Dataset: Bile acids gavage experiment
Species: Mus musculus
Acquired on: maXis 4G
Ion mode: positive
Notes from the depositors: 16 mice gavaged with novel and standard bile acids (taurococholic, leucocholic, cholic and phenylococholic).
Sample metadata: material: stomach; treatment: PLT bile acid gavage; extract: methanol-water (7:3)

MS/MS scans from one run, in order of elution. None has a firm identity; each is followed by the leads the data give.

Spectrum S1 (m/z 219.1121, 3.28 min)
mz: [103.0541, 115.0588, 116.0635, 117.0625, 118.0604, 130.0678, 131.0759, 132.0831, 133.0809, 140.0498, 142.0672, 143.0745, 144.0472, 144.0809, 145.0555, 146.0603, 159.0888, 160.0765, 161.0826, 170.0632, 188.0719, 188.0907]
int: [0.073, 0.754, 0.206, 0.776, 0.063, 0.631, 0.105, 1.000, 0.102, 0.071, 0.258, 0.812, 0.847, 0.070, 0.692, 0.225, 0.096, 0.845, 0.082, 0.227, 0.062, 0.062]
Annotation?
Best ion formula, uncertain: C12H15N2O2+. This ion alone may not settle the call. Some main peaks are unassigned, so the spectrum may be mixed.

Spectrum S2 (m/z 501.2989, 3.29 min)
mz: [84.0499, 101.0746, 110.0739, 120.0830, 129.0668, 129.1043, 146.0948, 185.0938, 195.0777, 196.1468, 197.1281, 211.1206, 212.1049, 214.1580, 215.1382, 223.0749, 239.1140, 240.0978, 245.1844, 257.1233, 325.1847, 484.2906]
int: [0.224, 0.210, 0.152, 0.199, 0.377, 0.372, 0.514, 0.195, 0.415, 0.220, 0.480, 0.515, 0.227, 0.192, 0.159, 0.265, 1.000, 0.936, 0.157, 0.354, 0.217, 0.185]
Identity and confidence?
C22H41N6O7+; most likely C22H40N6O7 as [M+H]+. No structure assigned. Likely class: Polypeptides.
Fragment ions: m/z 129.0668 C5H9N2O2+; m/z 197.1281 C10H17N2O2+; m/z 211.1206 C11H17NO3+•; m/z 223.0749 C15H11O2+; m/z 240.0978 C10H14N3O4+

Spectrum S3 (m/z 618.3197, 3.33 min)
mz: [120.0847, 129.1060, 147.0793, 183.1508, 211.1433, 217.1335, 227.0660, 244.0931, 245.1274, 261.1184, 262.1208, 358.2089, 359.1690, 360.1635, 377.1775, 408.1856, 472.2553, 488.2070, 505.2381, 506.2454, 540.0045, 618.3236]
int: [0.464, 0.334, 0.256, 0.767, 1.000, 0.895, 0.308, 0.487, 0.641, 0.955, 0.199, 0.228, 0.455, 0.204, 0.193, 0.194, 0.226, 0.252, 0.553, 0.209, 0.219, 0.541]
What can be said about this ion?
C29H44N7O8+; most likely C29H43N7O8 as [M+H]+. No structure assigned. This scan alone may not settle the call.
Fragment ions: m/z 147.0793 C8H9N3+•; m/z 211.1433 C9H17N5O+•; m/z 217.1335 C13H17N2O+; m/z 227.0660 C9H11N2O5+; m/z 244.0931 C9H14N3O5+; m/z 261.1184 C7H15N7O4+•; m/z 358.2089 C15H28N5O5+; m/z 360.1635 C12H22N7O6+; m/z 377.1775 C13H25N6O7+; m/z 408.1856 C13H26N7O8+; m/z 472.2553 C24H34N5O5+; m/z 488.2070 C27H28N4O5+•; m/z 618.3236 C29H44N7O8+ (precursor)

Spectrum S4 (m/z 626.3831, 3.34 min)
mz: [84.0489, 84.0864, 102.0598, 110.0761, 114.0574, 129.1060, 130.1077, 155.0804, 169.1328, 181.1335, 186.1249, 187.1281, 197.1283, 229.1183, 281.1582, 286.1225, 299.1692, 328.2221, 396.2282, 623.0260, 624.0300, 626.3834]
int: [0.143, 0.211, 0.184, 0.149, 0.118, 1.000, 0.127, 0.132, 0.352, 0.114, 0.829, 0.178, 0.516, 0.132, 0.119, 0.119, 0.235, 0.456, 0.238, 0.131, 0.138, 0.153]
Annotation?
Formula: undetermined. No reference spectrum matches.

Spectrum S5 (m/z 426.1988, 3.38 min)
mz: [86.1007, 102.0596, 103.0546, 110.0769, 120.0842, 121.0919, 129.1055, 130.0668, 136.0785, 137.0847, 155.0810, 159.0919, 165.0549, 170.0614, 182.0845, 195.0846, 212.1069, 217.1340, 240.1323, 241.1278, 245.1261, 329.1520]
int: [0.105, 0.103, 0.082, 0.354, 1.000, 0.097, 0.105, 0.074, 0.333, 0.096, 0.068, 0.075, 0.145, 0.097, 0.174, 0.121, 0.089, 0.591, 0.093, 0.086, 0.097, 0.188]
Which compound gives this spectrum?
Best ion formula, uncertain: C23H28N3O5+. Some main peaks are unassigned, so the spectrum may be mixed.

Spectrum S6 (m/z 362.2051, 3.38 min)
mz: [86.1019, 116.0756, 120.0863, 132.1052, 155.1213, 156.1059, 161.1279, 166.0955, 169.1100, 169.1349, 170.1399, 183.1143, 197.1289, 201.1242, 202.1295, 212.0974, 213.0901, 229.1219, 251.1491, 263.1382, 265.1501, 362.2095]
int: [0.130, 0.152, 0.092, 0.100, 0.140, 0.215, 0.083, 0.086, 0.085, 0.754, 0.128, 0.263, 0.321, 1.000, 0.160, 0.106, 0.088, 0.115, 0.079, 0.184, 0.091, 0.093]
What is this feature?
Best ion formula, uncertain: C19H28N3O4+.

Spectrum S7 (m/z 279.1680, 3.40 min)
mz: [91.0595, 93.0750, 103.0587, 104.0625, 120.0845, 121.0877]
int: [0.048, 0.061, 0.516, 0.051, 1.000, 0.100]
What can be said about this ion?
Composition C15H23N2O3+; not identified further. This scan alone may not settle the call. Some main peaks are unassigned, so the spectrum may be mixed.

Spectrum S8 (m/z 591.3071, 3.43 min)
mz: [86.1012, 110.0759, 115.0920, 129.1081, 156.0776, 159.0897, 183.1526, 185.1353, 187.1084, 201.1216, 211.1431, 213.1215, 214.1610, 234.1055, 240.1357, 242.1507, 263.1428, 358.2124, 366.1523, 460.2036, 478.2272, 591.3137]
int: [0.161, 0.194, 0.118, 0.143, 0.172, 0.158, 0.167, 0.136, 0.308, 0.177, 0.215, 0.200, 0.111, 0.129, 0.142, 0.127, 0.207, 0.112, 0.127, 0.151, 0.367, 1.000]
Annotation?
Best ion formula, uncertain: C28H43N6O8+. This scan alone may not settle the call.
Fragment ions: m/z 156.0776 C6H10N3O2+; m/z 187.1084 C8H15N2O3+; m/z 211.1431 C9H17N5O+•; m/z 213.1215 C8H15N5O2+•; m/z 242.1507 C11H20N3O3+; m/z 263.1428 C19H19O+; m/z 358.2124 C20H28N3O3+; m/z 366.1523 C16H22N4O6+•; m/z 591.3137 C28H43N6O8+ (precursor)

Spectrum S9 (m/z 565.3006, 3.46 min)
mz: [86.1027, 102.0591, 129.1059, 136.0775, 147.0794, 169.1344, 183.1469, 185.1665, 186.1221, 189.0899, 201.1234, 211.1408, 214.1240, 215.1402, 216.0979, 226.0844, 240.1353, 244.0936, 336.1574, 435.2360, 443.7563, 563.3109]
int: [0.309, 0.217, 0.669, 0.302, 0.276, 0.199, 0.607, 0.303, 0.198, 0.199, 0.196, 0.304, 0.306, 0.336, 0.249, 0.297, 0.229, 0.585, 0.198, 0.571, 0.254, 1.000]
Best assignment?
Fragments with one fitting formula: 169.1344 C9H17N2O+. Formula: undetermined. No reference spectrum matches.

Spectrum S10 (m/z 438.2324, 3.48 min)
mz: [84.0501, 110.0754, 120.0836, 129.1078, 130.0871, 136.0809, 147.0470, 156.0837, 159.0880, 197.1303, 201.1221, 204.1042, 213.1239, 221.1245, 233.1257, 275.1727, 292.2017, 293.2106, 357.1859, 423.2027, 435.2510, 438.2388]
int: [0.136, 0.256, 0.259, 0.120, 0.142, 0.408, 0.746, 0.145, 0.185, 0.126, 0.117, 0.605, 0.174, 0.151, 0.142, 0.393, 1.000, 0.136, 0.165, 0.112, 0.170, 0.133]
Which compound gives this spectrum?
Fragments with one fitting formula: 130.0871 C6H12NO2+. Formula: undetermined. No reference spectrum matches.

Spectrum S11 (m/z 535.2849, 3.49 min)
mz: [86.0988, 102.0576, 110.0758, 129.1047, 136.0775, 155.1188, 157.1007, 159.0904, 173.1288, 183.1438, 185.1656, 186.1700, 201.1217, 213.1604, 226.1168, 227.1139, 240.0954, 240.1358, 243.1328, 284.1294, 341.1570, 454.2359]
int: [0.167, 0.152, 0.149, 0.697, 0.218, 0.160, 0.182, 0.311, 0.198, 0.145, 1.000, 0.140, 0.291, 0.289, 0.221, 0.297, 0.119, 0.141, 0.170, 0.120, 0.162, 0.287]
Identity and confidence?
Best ion formula, uncertain: C25H39N6O7+. This scan alone may not settle the call.
Fragment ions: m/z 155.1188 C8H15N2O+; m/z 157.1007 C12H13+; m/z 173.1288 C8H17N2O2+; m/z 185.1656 C10H21N2O+; m/z 213.1604 C11H21N2O2+; m/z 243.1328 C9H17N5O3+•; m/z 284.1294 C17H18NO3+; m/z 341.1570 C13H21N6O5+

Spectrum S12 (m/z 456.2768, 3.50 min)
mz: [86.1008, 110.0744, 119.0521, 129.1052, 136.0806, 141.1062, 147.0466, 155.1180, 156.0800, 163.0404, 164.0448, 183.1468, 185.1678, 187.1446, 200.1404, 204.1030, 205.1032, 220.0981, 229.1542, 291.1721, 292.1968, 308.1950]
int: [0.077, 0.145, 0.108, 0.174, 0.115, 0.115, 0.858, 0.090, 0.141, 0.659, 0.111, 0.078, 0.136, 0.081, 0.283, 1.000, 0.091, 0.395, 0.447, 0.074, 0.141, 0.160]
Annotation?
Best ion formula, uncertain: C21H38N5O6+. This scan alone may not settle the call.

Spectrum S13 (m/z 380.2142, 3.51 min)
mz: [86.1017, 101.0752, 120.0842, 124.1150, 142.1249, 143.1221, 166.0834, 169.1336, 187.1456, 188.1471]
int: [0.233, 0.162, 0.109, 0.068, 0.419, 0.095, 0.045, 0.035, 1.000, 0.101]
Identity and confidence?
Composition C19H30N3O5+; not identified further. This scan alone may not settle the call. Some main peaks are unassigned, so the spectrum may be mixed.

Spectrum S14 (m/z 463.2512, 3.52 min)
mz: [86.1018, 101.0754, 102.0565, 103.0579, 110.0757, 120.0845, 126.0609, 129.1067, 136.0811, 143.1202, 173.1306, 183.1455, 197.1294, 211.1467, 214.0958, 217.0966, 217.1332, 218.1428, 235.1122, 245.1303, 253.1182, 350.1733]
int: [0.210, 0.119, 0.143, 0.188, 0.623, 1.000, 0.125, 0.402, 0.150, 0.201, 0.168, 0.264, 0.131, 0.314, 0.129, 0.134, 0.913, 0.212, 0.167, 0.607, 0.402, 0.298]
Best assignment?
Best ion formula, uncertain: C23H35N4O6+.

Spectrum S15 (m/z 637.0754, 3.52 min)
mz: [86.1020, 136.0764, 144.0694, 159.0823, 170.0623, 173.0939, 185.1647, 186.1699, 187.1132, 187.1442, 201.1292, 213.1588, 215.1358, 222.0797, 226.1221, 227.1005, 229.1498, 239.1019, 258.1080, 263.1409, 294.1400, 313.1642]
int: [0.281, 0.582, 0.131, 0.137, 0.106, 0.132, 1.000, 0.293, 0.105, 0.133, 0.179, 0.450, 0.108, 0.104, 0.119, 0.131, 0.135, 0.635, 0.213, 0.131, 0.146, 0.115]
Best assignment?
Fragments with one fitting formula: 136.0764 C8H10NO+. Often a marker: 136.0764 (tyrosine immonium); isomers are possible. Formula: undetermined. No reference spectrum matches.

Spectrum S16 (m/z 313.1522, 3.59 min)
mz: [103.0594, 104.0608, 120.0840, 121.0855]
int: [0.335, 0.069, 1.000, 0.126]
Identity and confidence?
Tentatively Phe-Phe, NC(Cc1ccccc1)C(=O)NC(Cc1ccccc1)C(=O)O or a related isomer (C18H20N2O3, [M+H]+). Some main peaks are unassigned, so the spectrum may be mixed.

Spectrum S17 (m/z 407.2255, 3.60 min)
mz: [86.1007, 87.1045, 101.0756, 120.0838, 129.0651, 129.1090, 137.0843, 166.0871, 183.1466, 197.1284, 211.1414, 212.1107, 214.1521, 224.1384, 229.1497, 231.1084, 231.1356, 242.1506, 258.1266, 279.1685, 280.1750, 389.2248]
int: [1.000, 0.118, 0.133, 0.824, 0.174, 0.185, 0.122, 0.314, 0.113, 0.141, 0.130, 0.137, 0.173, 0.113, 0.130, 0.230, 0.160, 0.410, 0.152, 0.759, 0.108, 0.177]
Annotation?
C20H31N4O5+; most likely C20H30N4O5 as [M+H]+. No structure assigned.

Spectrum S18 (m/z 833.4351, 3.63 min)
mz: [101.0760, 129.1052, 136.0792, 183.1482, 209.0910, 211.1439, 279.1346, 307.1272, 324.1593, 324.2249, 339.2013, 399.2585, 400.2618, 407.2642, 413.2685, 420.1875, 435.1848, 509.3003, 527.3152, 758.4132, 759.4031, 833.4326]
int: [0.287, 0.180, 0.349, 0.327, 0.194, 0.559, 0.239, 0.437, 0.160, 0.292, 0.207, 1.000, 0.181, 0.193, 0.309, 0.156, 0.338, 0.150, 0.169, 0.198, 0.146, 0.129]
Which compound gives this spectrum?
Neutral losses: C2H5NO2 to 758.4132. Formula: undetermined. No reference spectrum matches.

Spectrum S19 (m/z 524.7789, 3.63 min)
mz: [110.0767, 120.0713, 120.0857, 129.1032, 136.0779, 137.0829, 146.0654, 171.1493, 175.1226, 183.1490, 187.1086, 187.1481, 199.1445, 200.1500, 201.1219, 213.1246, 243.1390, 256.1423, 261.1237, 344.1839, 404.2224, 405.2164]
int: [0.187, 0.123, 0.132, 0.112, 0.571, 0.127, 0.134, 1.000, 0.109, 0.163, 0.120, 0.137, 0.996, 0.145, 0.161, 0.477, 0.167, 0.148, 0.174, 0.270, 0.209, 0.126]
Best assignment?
Fragments with one fitting formula: 129.1032 C6H13N2O+. Formula: undetermined. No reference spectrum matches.

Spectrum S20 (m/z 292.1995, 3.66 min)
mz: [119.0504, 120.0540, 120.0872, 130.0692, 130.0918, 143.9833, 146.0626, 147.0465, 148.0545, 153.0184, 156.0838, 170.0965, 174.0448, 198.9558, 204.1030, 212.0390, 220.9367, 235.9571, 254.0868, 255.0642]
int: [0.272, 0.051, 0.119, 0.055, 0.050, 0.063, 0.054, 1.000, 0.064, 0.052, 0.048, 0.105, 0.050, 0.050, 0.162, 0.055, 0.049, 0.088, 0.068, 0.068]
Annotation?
Best ion formula, uncertain: C16H26N3O2+. May be an in-source fragment. Some main peaks are unassigned, so the spectrum may be mixed.

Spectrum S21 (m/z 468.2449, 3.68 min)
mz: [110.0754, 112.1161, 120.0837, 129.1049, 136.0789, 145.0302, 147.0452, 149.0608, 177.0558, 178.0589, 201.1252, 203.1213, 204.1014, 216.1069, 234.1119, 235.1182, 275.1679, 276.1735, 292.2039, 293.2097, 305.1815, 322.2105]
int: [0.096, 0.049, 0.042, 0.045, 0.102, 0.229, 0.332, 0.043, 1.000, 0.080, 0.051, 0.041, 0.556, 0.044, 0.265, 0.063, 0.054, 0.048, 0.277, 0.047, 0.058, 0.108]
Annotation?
Tentatively COc1cc(C=CC(=O)NCCCCNCCCNC(=O)C=Cc2ccc(O)cc2)ccc1O or a related isomer (C26H33N3O5, [M+H]+). This scan alone may not settle the call.
Fragment ions: m/z 147.0452 C9H7O2+; m/z 149.0608 C9H9O2+; m/z 177.0558 C10H9O3+; m/z 204.1014 C12H14NO2+; m/z 234.1119 C13H16NO3+
Structure candidates for C26H33N3O5 [M+H]+, most likely first: COc1cc(C=CC(=O)NCCCCNCCCNC(=O)C=Cc2ccc(O)cc2)ccc1O: 0.07; COc1cc(C=CC(=O)NCCCCN(CCCN)C(=O)C=Cc2ccc(O)cc2)ccc1O: 0.06; COc1cc(C=CC(=O)N(CCCCN)CCCNC(=O)C=Cc2ccc(O)cc2)ccc1O: 0.05; COc1cc(C=CC(=O)N(CCCN)CCCCNC(=O)C=Cc2ccc(O)cc2)ccc1O: 0.04; something else: 0.78

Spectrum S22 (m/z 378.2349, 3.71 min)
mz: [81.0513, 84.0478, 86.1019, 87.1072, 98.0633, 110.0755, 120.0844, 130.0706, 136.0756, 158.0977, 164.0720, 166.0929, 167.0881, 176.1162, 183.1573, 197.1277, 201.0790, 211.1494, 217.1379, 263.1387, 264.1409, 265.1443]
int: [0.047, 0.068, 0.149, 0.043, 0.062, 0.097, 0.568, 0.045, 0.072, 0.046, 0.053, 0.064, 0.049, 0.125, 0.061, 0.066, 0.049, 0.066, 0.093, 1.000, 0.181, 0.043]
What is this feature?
C20H32N3O4+; most likely C20H31N3O4 as [M+H]+. No structure assigned. This scan alone may not settle the call.
Fragment ions: m/z 136.0756 C8H10NO+; m/z 211.1494 C16H19+; m/z 263.1387 C14H19N2O3+
Structure candidates for C20H31N3O4 [M+H]+, most likely first: Phe-Val-Ile, CCC(C)C(NC(=O)C(NC(=O)C(N)Cc1ccccc1)C(C)C)C(=O)O: 0.12; Phe-Ile-Val, CCC(C)C(NC(=O)C(N)Cc1ccccc1)C(=O)NC(C(=O)O)C(C)C: 0.09; Leu-Phe-Val, CC(C)CC(N)C(=O)NC(Cc1ccccc1)C(=O)NC(C(=O)O)C(C)C: 0.04; Phe-Val-Leu, CC(C)CC(NC(=O)C(NC(=O)C(N)Cc1ccccc1)C(C)C)C(=O)O: 0.03; something else: 0.72
